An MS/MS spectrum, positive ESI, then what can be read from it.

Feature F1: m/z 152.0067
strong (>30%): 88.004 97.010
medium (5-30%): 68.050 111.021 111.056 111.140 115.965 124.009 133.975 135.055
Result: Not annotated. Observed at 10.5 min.

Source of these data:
Organism: Rattus
MS platform: Q Exactive
Preparation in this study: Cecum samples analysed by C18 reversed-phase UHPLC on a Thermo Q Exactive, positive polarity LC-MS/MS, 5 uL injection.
Material: cecum
Method: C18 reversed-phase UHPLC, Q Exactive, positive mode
Data set: SEED - Rat Cecum
Tags: SEED, CMI, rat, cecum
